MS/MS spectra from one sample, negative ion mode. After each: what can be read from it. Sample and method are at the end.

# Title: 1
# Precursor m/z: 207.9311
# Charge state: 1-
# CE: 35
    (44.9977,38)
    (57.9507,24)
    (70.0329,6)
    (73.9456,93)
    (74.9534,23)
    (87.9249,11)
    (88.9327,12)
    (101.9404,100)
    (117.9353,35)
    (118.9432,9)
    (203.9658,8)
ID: Reads as inorganic or metal-containing ion. It comes off at 7.5 min.

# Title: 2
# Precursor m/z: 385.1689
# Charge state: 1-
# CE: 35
    (96.9595,100) (HO4S-)
    (385.1680,17) (C19H29O6S- (precursor))
ID: C19H29O6S-; most likely C19H30O6S as [M-H]-. No structure assigned. Class: Steroids and steroid derivatives. It comes off at 7.6 min.
Chance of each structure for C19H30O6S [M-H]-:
  CC12CCC(OS(=O)(=O)O)CC1=CCC1C2CCC2(C)C(O)C(O)CC12 13%
  11-beta-Hydroxyandrosterone-3-sulfate, CC12CC(O)C3C(CCC4CC(OS(=O)(=O)O)CCC43C)C1CCC2=O 10%
  other 77%

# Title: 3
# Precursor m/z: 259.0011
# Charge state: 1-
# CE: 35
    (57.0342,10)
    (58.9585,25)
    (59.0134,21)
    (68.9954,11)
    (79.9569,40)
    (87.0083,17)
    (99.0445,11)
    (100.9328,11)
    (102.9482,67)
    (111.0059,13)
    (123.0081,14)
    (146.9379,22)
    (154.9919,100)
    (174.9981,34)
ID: No annotation. It comes off at 7.6 min.

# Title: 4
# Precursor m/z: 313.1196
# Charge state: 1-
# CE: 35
    (59.0134,100) (C2H3O2-)
    (59.0150,35)
    (87.0084,30) (C3H3O3-)
    (112.9849,24)
    (122.0605,60) (C7H8NO-)
    (145.0265,30)
    (164.9963,36)
    (169.0100,23)
    (213.1026,51) (C13H13N2O-)
    (241.1336,29) (C15H17N2O-)
    (251.1178,67) (C16H15N2O-)
    (269.1291,26) (C16H17N2O2-)
    (285.1231,43) (C16H17N2O3-)
    (313.1176,70) (C17H17N2O4- (precursor))
ID: C17H17N2O4-; most likely C17H18N2O4 as [M-H]-. No structure assigned. This scan alone may not settle the call. It comes off at 7.6 min.
Chance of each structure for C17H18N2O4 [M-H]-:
  C=CC1=C(C)C(=O)NC1=Cc1[nH]c(C=O)c(CCC(=O)O)c1C 22%
  C=CC1=C(C)C(=Cc2[nH]c(C=O)c(CCC(=O)O)c2C)NC1=O 15%
  other 63%

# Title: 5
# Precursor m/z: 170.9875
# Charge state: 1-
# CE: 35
    (44.9978,17)
    (54.9985,24) (C3F-)
    (68.9953,14) (CF3-)
    (68.9977,9)
    (82.9934,10) (C4FO-)
    (92.9952,78) (C3F3-)
    (96.9405,14)
    (98.9562,27)
    (104.9952,98) (C4F3-)
    (114.9510,100)
    (120.9900,18) (C4F3O-)
    (126.8804,12)
    (142.9458,14)
    (142.9917,17) (C4F5-)
ID: Ion formula probably C5F5O-. This spectrum alone may not be enough to confirm it. The spectrum may be mixed. It comes off at 7.6 min.

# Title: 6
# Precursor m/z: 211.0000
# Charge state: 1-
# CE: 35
    (54.9985,9) (C3F-)
    (68.9953,6) (CF3-)
    (87.0046,4)
    (92.9952,44) (C3F3-)
    (104.9952,100) (C4F3-)
    (116.9954,7) (C2HF4O-)
    (139.0101,4)
    (142.9920,17) (C4F5-)
    (151.0432,4)
    (170.9868,19)
ID: Ion formula probably C5H2F7O-. It comes off at 7.6 min.

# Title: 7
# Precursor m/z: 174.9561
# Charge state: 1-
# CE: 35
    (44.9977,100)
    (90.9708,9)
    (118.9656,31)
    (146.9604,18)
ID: Reads as inorganic or metal-containing ion. It comes off at 7.6 min.

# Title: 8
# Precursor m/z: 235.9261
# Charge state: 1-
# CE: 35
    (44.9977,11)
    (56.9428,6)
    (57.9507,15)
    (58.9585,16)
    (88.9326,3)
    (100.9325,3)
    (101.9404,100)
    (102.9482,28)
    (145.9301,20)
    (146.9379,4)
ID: Reads as inorganic or metal-containing ion. It comes off at 7.7 min.

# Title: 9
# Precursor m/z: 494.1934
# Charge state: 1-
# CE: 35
    (59.0134,4) (C2H3O2-)
    (122.0605,6) (C7H8NO-)
    (136.0760,6) (C8H10NO-)
    (146.0603,11) (C9H8NO-)
    (214.1227,23) (C14H16NO-)
    (228.0893,3)
    (229.0972,18) (C13H13N2O2-)
    (241.0972,42) (C14H13N2O2-)
    (242.1035,3)
    (256.1205,19) (C15H16N2O2-•)
    (257.1284,44) (C15H17N2O2-)
    (300.1103,10)
    (301.1183,100) (C16H17N2O4-)
    (302.1213,4)
ID: Ion formula probably C26H28N3O7-. It comes off at 7.7 min.

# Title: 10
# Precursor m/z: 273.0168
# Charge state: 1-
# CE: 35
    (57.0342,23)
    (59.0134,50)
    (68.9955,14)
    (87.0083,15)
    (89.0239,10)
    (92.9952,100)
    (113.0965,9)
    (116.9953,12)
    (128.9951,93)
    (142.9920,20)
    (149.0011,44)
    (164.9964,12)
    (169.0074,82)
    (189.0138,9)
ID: Unknown. It comes off at 7.7 min.

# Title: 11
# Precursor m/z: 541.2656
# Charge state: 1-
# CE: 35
    (71.0134,32) (C3H3O2-)
    (72.9926,6) (C2HO3-)
    (75.0083,50) (C2H3O3-)
    (85.0290,29) (C4H5O2-)
    (87.0082,15) (C3H3O3-)
    (99.0082,9) (C4H3O3-)
    (113.0238,62) (C5H5O3-)
    (175.0241,6) (C6H7O6-)
    (255.2320,24) (C16H31O2-)
    (256.2354,34)
    (301.1801,16) (C19H25O3-)
    (335.2220,19) (C20H31O4-)
    (481.3126,7)
    (541.2646,100) (C27H41O11- (precursor))
ID: Ion formula probably C27H41O11-. It comes off at 7.7 min.
Chance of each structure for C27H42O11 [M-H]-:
  CC12CCC(O)CC1CCC1C2C(O)CC2(C)C1CCC2(O)C(=O)COC1OC(C(=O)O)C(O)C(O)C1O 34%
  Cortolone-3-glucuronide, CC12CC(OC3OC(C(=O)O)C(O)C(O)C3O)CCC1CCC1C2C(=O)CC2(C)C1CCC2(O)C(O)CO 20%
  CC12CCC(OC3OC(C(=O)O)C(O)C(O)C3O)CC1CCC1C2C(O)CC2(C)C1CCC2(O)C(=O)CO 5%
  other 41%

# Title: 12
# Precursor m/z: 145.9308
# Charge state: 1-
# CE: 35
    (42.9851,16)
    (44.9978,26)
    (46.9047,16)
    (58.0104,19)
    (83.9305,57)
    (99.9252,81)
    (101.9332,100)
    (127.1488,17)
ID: Reads as inorganic or metal-containing ion. It comes off at 7.7 min.

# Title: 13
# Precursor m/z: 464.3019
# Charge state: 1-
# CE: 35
    (74.0243,100) (C2H4NO2-)
    (464.3007,25) (C26H42NO6- (precursor))
ID: [M-H]- of C26H43NO6; probably glycocholic acid, CC(CCC(=O)NCC(=O)O)C1CCC2C3C(O)CC4CC(O)CCC4(C)C3CC(O)C12C or a near isomer. Class: Steroids and steroid derivatives. This scan alone may not settle the call. It comes off at 7.7 min.
Chance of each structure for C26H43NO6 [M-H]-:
  glycohyocholic acid, CC(CCC(=O)NCC(=O)O)C1CCC2C3C(O)C(O)C4CC(O)CCC4(C)C3CCC12C 8%
  glycocholic acid, CC(CCC(=O)NCC(=O)O)C1CCC2C3C(O)CC4CC(O)CCC4(C)C3CC(O)C12C 5%
  CC(CCC(=O)NCC(=O)O)C1CCC2C3CC(O)C4CC(O)CCC4(C)C3CC(O)C12C 5%
  CC(CCC(=O)NCC(=O)O)C1CCC2C3(O)CCC4CC(O)CCC4(C)C3CC(O)C12C 5%
  other 77%

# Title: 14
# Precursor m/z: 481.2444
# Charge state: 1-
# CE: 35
    (62.8914,13)
    (71.0135,13) (C3H3O2-)
    (75.0083,87) (C2H3O3-)
    (85.0290,75) (C4H5O2-)
    (94.0060,13)
    (96.9596,13)
    (112.9851,18)
    (113.0237,44) (C5H5O3-)
    (252.9887,16)
    (255.2321,62) (C16H31O2-)
    (256.2351,100)
    (316.1339,14)
    (383.4137,15)
    (481.2423,70) (C25H37O9- (precursor))
ID: Ion formula probably C25H37O9-. It comes off at 7.8 min.

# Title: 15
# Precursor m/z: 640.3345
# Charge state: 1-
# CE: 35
    (71.0135,12) (C3H3O2-)
    (74.0243,100) (C2H4NO2-)
    (75.0084,18) (C2H3O3-)
    (85.0290,27) (C4H5O2-)
    (95.0134,11) (C5H3O2-)
    (99.0083,8) (C4H3O3-)
    (113.0238,36) (C5H5O3-)
    (175.0244,10) (C6H7O6-)
    (246.2046,7)
    (390.9840,7)
    (436.9644,7)
    (464.3004,81) (C26H42NO6-)
    (467.9719,8)
    (640.3326,48) (C32H50NO12- (precursor))
ID: [M-H]- of C32H51NO12; a weak lead is CC(CCC(=O)NCC(=O)O)C1CCC2C3C(O)CC4CC(OC5OC(C(=O)O)C(O)C(O)C5O)CCC4(C)C3CC(O)C12C or something close to it. Class: Steroids and steroid derivatives. It comes off at 7.8 min.
Chance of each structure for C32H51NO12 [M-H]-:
  CC(CCC(=O)NCC(=O)O)C1CCC2C3C(O)CC4CC(OC5OC(C(=O)O)C(O)C(O)C5O)CCC4(C)C3CC(O)C12C 13%
  CC(CCC(=O)NCC(=O)O)C1CCC2C3C(OC4OC(C(=O)O)C(O)C(O)C4O)C(O)C4CC(O)CCC4(C)C3CCC12C (in silico) 6%
  CC(CCC(=O)NCC(=O)O)C1CCC2C3CCC4CC(OC5OC(C(=O)O)C(O)C(O)C5O)CC(O)C4(C)C3CC(O)C12C 4%
  CC(CCC(=O)NCC(=O)O)C1CCC2C3C(O)C(OC4OC(C(=O)O)C(O)C(O)C4O)C4CC(O)CCC4(C)C3CCC12C (in silico) 3%
  other 74%

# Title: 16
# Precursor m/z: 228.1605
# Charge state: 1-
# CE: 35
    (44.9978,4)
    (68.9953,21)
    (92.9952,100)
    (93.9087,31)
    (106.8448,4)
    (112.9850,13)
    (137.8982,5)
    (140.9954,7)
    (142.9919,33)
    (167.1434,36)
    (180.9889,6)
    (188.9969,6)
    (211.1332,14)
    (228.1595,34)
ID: C12H22NO3-; most likely C12H23NO3 as [M-H]-. No structure assigned. Much of the strong signal is not assigned to this ion. It comes off at 7.9 min.

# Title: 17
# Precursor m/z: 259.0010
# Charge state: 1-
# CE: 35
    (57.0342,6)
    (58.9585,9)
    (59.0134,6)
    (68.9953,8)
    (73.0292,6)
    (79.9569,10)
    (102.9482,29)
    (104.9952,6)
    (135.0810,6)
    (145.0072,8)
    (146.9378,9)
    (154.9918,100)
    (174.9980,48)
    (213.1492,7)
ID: Unassigned. It comes off at 7.9 min.

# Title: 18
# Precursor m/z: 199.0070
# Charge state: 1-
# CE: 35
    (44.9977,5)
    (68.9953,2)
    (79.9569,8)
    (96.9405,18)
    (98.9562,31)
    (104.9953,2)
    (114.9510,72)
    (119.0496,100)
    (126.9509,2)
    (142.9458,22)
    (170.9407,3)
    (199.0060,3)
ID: C8H7O4S-; most likely C8H8O4S as [M-H]-. No structure assigned. Much of the strong signal is not assigned to this ion. The spectrum may be mixed. It comes off at 7.9 min.

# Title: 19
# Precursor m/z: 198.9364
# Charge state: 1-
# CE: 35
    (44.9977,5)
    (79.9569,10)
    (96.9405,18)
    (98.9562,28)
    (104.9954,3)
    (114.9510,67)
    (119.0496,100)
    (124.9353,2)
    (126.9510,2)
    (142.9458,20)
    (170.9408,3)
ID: Reads as inorganic or metal-containing ion. It comes off at 7.9 min.

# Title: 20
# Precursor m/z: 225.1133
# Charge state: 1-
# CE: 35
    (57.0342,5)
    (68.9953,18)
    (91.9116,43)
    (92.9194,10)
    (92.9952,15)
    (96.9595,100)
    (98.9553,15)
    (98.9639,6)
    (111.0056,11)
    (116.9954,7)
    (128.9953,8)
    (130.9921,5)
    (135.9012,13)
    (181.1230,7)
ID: C12H17O4-; most likely C12H18O4 as [M-H]-. No structure assigned. Much of the strong signal is not assigned to this ion. The spectrum may be mixed. It comes off at 7.9 min.

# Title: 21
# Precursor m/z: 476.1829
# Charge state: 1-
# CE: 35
    (59.0134,20) (C2H3O2-)
    (122.0604,51) (C7H8NO-)
    (148.0760,72) (C9H10NO-)
    (166.0865,52) (C9H12NO2-)
    (180.0658,58) (C9H10NO3-)
    (194.0813,95) (C10H12NO3-)
    (212.1069,55) (C14H14NO-)
    (219.0766,25) (C11H11N2O3-)
    (237.1022,100) (C15H13N2O-)
    (239.1178,40) (C15H15N2O-)
    (241.1337,25) (C15H17N2O-)
    (267.1491,18) (C17H19N2O-)
    (358.1543,27) (C22H20N3O2-)
    (432.1914,78) (C25H26N3O4-)
ID: Ion formula probably C26H26N3O6-. Another ion of the same compound would help confirm this. It comes off at 8.0 min.

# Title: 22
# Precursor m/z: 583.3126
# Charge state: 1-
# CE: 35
    (71.0137,9) (C3H3O2-)
    (75.0085,72) (C2H3O3-)
    (85.0293,69) (C4H5O2-)
    (87.0085,7) (C3H3O3-)
    (95.0136,6) (C5H3O2-)
    (99.0086,12) (C4H3O3-)
    (113.0241,88) (C5H5O3-)
    (116.0112,5)
    (129.0190,8) (C5H5O4-)
    (157.0139,5) (C6H5O5-)
    (175.0246,6) (C6H7O6-)
    (405.2643,7)
    (407.2798,78)
    (583.3116,100) (C30H47O11- (precursor))
ID: [M-H]- of C30H48O11; a weak lead is CC(CCC(=O)O)C1CCC2C3C(OC4OC(C(=O)O)C(O)C(O)C4O)C(O)C4CC(O)CCC4(C)C3CCC12C or something close to it. Class: Steroids and steroid derivatives. It comes off at 8.0 min.
Chance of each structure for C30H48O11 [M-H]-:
  CC(CCC(=O)O)C1CCC2C3C(OC4OC(C(=O)O)C(O)C(O)C4O)C(O)C4CC(O)CCC4(C)C3CCC12C 14%
  Cholic acid glucuronide, CC(CCC(=O)O)C1CCC2C3C(O)CC4CC(OC5OC(C(=O)O)C(O)C(O)C5O)CCC4(C)C3CC(O)C12C 5%
  hyocholate 6-O-(beta-glucuronate), CC(CCC(=O)O)C1CCC2C3C(O)C(OC4OC(C(=O)O)C(O)C(O)C4O)C4CC(O)CCC4(C)C3CCC12C 4%
  hyocholoyl-24-O-(beta-glucuronate), CC(CCC(=O)OC1OC(C(=O)O)C(O)C(O)C1O)C1CCC2C3C(O)C(O)C4CC(O)CCC4(C)C3CCC12C 4%
  other 73%

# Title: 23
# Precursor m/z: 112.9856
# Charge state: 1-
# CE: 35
    (44.9977,58)
    (68.9953,100) (CF3-)
ID: [M-H]- of C2HF3O2, probably Trifluoroacetic acid, O=C(O)C(F)(F)F. Class: Carboxylic acids and derivatives. It comes off at 8.0 min.
Chance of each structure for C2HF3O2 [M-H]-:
  Trifluoroacetic acid, O=C(O)C(F)(F)F 81%
  other 19%

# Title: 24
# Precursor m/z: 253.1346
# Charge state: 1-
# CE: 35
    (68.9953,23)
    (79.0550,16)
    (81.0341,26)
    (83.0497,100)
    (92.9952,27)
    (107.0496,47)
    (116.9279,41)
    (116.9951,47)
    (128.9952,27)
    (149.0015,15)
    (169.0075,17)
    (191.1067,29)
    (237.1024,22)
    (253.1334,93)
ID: The ion is C16H17N2O-. This scan alone may not settle the call. The spectrum may be mixed. It comes off at 8.0 min.

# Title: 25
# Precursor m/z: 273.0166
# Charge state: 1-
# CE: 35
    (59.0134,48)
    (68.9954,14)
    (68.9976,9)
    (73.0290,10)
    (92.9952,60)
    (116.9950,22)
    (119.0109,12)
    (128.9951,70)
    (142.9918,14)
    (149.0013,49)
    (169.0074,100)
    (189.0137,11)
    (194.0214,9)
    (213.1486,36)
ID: Not annotated. It comes off at 8.1 min.

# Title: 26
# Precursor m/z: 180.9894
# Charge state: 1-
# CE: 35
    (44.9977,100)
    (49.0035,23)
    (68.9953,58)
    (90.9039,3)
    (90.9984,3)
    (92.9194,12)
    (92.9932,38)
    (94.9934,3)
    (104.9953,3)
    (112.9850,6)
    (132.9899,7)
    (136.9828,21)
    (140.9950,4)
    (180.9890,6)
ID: The ion is C4F7-. Another ion of the same compound would help confirm this. Much of the strong signal is not assigned to this ion. It comes off at 8.2 min.

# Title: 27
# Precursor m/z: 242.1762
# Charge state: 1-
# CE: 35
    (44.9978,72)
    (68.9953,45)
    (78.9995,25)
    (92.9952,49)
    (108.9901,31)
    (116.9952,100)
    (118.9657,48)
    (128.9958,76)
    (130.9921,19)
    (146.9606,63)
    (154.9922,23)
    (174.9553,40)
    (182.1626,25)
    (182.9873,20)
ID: The ion is C13H24NO3-. This scan alone may not settle the call. Much of the strong signal is not assigned to this ion. It comes off at 8.2 min.

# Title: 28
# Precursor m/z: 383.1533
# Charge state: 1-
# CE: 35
    (96.9596,100) (HO4S-)
    (383.1525,11) (C19H27O6S- (precursor))
ID: C19H27O6S-; most likely C19H28O6S as [M-H]-. No structure assigned. Class: Steroids and steroid derivatives. This scan alone may not settle the call. It comes off at 8.2 min.
Chance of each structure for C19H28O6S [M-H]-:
  3beta-sulfooxy-16alpha-hydroxy-androst-5-en-17-one, CC12CCC3C(CC=C4CC(OS(=O)(=O)O)CCC43C)C1CC(O)C2=O 18%
  CC12CCC3C(C(O)C=C4CC(OS(=O)(=O)O)CCC43C)C1CCC2=O 7%
  CC12CCC3C(CC=C4CC(O)(OS(=O)(=O)O)CCC43C)C1CCC2=O 3%
  11-ketoetiocholanolone sulfate, CC12CC(=O)C3C(CCC4CC(OS(=O)(=O)O)CCC43C)C1CCC2=O 3%
  19-hydroxy-17-oxoandrost-5-en-3-yl sulfuric acid, CC12CCC3C(CC=C4CC(OS(=O)(=O)O)CCC43CO)C1CCC2=O 3%
  other 66%

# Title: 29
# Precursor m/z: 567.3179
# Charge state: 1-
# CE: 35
    (71.0136,8) (C3H3O2-)
    (75.0086,50) (C2H3O3-)
    (78.9588,7)
    (85.0293,46) (C4H5O2-)
    (95.0137,7) (C5H3O2-)
    (113.0242,60) (C5H5O3-)
    (175.0245,10) (C6H7O6-)
    (224.0691,11)
    (281.2480,58) (C18H33O2-)
    (282.2513,100)
    (391.2849,17)
    (505.3169,4)
    (507.3275,20)
    (567.3167,51) (C30H47O10- (precursor))
ID: C30H47O10-; most likely C30H48O10 as [M-H]-. No structure assigned. Class: Steroids and steroid derivatives. It comes off at 8.2 min.
Chance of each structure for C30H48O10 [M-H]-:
  CC(CCC(=O)O)C1CCC2C3C(O)CC4CC(OC5OC(C(=O)O)C(O)C(O)C5O)CCC4(C)C3CCC12C 10%
  hyodeoxycholate 6-O-(beta-glucuronate), CC(CCC(=O)O)C1CCC2C3CC(OC4OC(C(=O)O)C(O)C(O)C4O)C4CC(O)CCC4(C)C3CCC12C 7%
  deoxycholic acid 3-glucuronide, CC(CCC(=O)O)C1CCC2C3CCC4CC(OC5OC(C(=O)O)C(O)C(O)C5O)CCC4(C)C3CC(O)C12C 3%
  other 80%

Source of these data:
Species: Homo sapiens
Acquired on: Thermo Orbitrap Fusion Lumos Tribrid
Time: day 28 after CAR T infusion
Treatment: CD19 CAR T cell therapy
Clinical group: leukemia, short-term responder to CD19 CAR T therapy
Method: reversed-phase negative
Material: bone marrow serum
Sample metadata: outcome: Short term responders
Data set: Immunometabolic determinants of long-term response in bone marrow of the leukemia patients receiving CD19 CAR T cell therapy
